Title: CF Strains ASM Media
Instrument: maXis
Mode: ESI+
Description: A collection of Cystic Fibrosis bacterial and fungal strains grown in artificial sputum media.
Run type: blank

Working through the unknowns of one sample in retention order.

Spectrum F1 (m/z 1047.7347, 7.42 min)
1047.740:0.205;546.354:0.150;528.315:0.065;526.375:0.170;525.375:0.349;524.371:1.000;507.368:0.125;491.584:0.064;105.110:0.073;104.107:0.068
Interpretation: Tentative composition C52H109N2O14P2+. This ion alone may not settle the call. Much of the strong signal is not assigned to this ion.

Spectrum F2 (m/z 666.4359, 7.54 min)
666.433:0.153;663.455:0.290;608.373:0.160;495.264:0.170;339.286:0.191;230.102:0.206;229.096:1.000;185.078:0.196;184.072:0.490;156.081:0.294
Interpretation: C33H65NO10P+; most likely C33H64NO10P as [M+H]+. No structure assigned. A better scan would help confirm this.
Peaks:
  666.433: C33H65NO10P+ (precursor)
  184.072: C5H15NO4P+
  156.081: C11H10N+

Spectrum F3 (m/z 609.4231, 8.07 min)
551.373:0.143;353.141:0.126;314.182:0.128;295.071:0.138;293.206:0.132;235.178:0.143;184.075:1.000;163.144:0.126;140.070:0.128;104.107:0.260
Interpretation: Tentatively the lipid PC 22:1 (C30H58NO8P, [M+NH4]+).
Peaks:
  551.373: C28H56O8P+ loss of C2H6N2
  293.206: C13H29N2O5+
  184.075: C12H10NO+
  163.144: C7H19N2O2+
  140.070: C7H10NO2+
  104.107: C5H14NO+

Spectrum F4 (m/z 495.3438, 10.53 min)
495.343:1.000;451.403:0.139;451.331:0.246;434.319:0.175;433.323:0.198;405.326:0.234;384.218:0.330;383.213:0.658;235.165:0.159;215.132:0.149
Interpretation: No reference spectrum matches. No formula scored well.

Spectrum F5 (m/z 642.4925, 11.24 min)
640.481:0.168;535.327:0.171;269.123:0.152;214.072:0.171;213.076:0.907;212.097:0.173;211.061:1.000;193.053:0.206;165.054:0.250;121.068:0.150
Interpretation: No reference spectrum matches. No formula scored well.
